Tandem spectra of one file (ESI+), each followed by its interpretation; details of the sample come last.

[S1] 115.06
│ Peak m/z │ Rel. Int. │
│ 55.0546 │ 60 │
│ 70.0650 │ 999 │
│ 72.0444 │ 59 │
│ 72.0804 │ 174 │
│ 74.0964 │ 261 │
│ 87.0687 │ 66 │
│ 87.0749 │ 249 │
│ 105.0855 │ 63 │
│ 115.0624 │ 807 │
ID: By mass alone: 72.0444 C3H6NO+, 55.0546 C4H7+. Observed at 561 s.

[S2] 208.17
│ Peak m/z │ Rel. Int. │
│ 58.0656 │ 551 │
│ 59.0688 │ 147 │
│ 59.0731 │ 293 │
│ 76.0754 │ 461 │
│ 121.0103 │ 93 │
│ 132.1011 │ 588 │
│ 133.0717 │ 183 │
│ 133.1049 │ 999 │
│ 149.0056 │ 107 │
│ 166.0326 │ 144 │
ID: By mass alone: 76.0754 C3H10NO+, 58.0656 C3H8N+. Observed at 573 s.

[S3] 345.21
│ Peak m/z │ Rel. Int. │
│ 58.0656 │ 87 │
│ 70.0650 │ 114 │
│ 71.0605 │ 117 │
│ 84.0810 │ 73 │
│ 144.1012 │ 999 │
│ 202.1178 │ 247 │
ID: By mass alone: 84.0810 C5H10N+, 71.0605 C3H7N2+, 70.0650 C4H8N+, 58.0656 C3H8N+. Observed at 569 s.

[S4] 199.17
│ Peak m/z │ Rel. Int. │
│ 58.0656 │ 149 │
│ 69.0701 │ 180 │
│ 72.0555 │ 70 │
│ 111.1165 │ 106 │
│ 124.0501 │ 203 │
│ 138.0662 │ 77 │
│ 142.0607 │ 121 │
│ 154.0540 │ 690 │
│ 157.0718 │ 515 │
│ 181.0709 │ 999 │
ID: By mass alone: 111.1165 C8H15+, 69.0701 C5H9+. Observed at 573 s.

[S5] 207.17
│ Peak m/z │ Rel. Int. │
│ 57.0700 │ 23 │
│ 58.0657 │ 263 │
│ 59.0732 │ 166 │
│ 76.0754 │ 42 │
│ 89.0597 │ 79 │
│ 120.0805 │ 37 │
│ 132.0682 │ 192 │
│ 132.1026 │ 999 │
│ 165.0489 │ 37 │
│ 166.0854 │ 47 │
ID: By mass alone: 89.0597 C4H9O2+, 58.0657 C3H8N+. Observed at 566 s.

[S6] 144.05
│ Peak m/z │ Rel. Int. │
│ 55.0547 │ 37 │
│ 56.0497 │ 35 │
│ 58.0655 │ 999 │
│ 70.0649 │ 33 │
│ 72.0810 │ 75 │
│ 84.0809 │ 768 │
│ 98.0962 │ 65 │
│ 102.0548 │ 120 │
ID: By mass alone: 58.0655 C3H8N+. Observed at 568 s.

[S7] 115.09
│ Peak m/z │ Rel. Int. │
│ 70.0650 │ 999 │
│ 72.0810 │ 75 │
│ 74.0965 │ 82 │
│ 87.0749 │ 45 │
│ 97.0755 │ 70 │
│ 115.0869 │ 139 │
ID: No confident match or formula. Observed at 565 s.

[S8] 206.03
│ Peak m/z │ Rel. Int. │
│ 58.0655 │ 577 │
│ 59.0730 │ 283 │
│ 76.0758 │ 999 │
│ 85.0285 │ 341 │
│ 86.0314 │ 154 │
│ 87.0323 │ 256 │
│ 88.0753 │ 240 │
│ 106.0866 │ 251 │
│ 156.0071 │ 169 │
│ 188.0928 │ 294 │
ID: Not annotated. Observed at 576 s.

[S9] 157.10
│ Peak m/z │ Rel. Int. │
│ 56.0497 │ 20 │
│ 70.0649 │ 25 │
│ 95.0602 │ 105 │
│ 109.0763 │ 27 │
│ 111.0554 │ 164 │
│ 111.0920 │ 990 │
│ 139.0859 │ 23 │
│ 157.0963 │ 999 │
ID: Unassigned. Observed at 563 s.

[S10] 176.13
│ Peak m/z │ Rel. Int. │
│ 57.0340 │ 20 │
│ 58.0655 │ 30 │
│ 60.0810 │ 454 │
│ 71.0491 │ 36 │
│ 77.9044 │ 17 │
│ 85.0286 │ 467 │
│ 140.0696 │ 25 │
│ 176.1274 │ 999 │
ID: By mass alone: 71.0491 C4H7O+, 60.0810 C3H10N+, 58.0655 C3H8N+. Observed at 573 s.

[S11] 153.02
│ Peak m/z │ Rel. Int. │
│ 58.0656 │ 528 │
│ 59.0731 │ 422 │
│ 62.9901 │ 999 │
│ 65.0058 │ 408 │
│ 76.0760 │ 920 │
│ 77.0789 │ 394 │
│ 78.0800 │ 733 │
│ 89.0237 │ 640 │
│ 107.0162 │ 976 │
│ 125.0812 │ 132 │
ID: By mass alone: 89.0237 C3H5O3+. Observed at 566 s.

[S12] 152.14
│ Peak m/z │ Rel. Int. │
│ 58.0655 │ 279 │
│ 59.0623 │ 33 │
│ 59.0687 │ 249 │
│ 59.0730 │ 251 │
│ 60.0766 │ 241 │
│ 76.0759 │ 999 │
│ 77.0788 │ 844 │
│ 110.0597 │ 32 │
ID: By mass alone: 76.0759 C3H10NO+, 58.0655 C3H8N+. Observed at 567 s.

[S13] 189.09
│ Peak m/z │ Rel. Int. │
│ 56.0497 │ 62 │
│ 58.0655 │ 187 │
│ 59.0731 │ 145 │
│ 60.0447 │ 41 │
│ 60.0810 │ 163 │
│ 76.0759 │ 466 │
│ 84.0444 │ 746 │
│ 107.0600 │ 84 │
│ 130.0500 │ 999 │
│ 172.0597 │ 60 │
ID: By mass alone: 60.0810 C3H10N+, 58.0655 C3H8N+, 56.0497 C3H6N+. Observed at 571 s.

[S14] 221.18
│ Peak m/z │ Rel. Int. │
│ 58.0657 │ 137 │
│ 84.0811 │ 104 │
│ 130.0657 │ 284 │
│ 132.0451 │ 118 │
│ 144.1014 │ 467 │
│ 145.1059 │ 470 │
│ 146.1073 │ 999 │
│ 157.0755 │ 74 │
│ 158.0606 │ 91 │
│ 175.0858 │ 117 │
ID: By mass alone: 58.0657 C3H8N+. Observed at 566 s.

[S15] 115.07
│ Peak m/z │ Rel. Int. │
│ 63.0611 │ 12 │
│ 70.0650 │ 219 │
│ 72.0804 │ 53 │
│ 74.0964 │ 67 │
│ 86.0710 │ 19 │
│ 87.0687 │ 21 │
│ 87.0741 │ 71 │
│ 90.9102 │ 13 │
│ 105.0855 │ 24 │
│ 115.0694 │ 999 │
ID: Unassigned. Observed at 561 s.

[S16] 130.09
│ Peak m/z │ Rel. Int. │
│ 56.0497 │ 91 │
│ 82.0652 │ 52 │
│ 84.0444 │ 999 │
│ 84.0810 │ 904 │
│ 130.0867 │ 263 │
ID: Unknown. Observed at 572 s.

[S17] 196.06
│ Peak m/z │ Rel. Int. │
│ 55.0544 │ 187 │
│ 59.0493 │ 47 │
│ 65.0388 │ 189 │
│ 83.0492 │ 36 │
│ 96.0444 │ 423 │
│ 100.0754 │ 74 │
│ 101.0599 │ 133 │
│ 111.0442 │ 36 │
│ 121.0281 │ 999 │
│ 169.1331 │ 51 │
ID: By mass alone: 101.0599 C5H9O2+, 96.0444 C5H6NO+, 65.0388 C5H5+, 55.0544 C4H7+. Observed at 565 s.

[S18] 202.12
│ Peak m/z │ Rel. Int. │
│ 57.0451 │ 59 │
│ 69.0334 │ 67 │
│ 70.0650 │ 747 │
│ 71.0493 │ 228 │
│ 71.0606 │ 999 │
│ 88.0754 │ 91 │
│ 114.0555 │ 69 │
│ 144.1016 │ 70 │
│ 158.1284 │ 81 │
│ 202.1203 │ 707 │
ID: By mass alone: 158.1284 C7H16N3O+, 144.1016 C7H14NO2+, 114.0555 C5H8NO2+, 88.0754 C4H10NO+, 71.0606 C3H7N2+, 71.0493 C4H7O+, 70.0650 C4H8N+, 69.0334 C4H5O+, 57.0451 C2H5N2+. Often a marker: 70.0650 (proline immonium); isomers are possible. Observed at 568 s.

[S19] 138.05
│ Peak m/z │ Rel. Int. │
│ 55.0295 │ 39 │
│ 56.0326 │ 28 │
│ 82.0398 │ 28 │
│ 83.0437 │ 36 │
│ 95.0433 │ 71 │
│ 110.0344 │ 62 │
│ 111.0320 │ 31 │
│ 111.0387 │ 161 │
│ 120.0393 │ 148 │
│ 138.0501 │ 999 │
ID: No confident match or formula. Observed at 562 s.

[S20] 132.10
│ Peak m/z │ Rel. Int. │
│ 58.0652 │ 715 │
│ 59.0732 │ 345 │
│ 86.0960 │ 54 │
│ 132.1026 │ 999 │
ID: By mass alone: 86.0960 C5H12N+, 58.0652 C3H8N+. Observed at 562 s.

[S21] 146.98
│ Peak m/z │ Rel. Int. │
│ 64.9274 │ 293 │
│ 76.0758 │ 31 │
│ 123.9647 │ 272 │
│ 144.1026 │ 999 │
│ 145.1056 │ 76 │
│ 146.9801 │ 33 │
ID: Likely inorganic or metal-containing ion. A better scan would help confirm this. Observed at 571 s.

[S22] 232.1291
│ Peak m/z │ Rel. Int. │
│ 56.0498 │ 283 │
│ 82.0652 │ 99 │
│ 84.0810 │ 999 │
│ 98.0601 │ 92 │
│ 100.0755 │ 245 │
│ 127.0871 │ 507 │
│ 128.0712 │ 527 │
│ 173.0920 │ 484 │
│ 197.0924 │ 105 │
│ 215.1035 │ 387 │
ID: By mass alone: 173.0920 C7H13N2O3+, 127.0871 C6H11N2O+, 100.0755 C5H10NO+, 98.0601 C5H8NO+, 84.0810 C5H10N+, 82.0652 C5H8N+, 56.0498 C3H6N+. Often a marker: 84.0810 (lysine or pipecolate immonium); isomers are possible. Observed at 563 s.

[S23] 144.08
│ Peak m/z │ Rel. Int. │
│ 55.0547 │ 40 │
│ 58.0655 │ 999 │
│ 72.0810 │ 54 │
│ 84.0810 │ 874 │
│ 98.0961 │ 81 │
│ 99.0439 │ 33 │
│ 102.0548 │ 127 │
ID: Unassigned. Observed at 566 s.

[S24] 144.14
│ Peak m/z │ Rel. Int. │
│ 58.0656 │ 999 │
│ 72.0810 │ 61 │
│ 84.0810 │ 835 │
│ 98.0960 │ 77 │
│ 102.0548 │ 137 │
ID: By mass alone: 84.0810 C5H10N+, 72.0810 C4H10N+, 58.0656 C3H8N+. Often a marker: 84.0810 (lysine or pipecolate immonium); isomers are possible. Observed at 568 s.

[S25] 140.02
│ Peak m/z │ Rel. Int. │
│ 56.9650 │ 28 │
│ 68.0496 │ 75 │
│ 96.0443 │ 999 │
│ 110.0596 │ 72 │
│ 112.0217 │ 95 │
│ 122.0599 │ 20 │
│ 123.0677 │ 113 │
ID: No confident match or formula. Observed at 576 s.

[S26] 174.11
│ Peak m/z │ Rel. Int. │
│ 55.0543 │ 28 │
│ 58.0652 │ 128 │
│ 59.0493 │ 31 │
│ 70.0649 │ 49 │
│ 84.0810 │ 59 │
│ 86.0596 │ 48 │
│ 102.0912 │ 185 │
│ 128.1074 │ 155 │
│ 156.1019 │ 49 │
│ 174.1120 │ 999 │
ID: By mass alone: 102.0912 C5H12NO+. Observed at 565 s.

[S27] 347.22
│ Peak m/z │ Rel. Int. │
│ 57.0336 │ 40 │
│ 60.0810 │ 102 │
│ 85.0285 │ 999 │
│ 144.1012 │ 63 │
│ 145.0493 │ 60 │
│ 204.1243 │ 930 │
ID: By mass alone: 85.0285 C4H5O2+, 60.0810 C3H10N+. Often a marker: 85.0285 (the acylcarnitine marker); isomers are possible. Observed at 571 s.

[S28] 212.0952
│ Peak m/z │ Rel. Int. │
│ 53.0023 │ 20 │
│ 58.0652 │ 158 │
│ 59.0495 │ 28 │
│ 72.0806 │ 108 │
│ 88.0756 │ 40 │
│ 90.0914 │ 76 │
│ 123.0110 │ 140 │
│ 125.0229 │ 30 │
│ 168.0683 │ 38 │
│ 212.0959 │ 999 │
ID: By mass alone: 90.0914 C4H12NO+, 88.0756 C4H10NO+, 72.0806 C4H10N+, 59.0495 C3H7O+, 58.0652 C3H8N+. Observed at 564 s.

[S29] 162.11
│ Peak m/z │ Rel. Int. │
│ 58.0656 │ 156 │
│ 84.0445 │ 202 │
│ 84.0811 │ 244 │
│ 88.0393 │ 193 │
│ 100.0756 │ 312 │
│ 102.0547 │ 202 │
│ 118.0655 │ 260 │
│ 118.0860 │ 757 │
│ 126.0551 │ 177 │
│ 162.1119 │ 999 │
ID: By mass alone: 118.0860 C5H12NO2+, 102.0547 C4H8NO2+, 88.0393 C3H6NO2+. Observed at 564 s.

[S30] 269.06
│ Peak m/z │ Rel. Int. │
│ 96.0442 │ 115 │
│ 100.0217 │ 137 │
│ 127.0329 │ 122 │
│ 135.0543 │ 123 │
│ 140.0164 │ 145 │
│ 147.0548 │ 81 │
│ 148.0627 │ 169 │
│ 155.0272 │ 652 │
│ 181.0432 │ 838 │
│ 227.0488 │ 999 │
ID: By mass alone: 147.0548 C8H7N2O+, 96.0442 C5H6NO+. Observed at 572 s.

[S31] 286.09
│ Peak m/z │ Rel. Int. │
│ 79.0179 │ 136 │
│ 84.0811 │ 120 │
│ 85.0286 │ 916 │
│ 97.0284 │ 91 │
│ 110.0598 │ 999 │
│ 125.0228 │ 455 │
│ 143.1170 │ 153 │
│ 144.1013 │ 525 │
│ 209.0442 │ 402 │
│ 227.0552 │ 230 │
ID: By mass alone: 110.0598 C6H8NO+, 97.0284 C5H5O2+, 85.0286 C4H5O2+, 84.0811 C5H10N+, 79.0179 C5H3O+. Observed at 562 s.

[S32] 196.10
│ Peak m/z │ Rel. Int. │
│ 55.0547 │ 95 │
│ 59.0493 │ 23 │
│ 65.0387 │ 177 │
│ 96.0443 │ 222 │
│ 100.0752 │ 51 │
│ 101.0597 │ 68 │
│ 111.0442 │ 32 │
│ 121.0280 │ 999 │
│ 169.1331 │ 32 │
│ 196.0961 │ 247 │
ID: Unknown. Observed at 563 s.

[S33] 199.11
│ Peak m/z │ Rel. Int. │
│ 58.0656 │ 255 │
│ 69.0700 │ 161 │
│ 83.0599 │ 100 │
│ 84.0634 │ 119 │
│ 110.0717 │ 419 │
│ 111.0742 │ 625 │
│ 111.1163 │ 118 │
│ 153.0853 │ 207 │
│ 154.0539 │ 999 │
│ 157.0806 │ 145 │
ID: By mass alone: 111.1163 C8H15+, 69.0700 C5H9+, 58.0656 C3H8N+. Observed at 563 s.

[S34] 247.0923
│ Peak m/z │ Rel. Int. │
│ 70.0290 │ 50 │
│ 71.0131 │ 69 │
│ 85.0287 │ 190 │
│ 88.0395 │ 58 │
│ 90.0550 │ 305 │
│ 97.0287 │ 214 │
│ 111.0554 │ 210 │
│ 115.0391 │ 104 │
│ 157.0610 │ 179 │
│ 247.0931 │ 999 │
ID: By mass alone: 157.0610 C6H9N2O3+, 115.0391 C5H7O3+, 111.0554 C5H7N2O+, 97.0287 C5H5O2+, 90.0550 C3H8NO2+, 88.0395 C3H6NO2+, 85.0287 C4H5O2+, 71.0131 C3H3O2+, 70.0290 C3H4NO+. Observed at 565 s.

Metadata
Organism or sample type: Homo sapiens
MS platform: Q Exactive
Method: pHILIC, Q Exactive, positive mode MS/MS
Smoking: NonSmoker
Clinical group: resistant hypertension patients
Extract: chloroform/methanol/water (1:3:1)
Material: urine
Data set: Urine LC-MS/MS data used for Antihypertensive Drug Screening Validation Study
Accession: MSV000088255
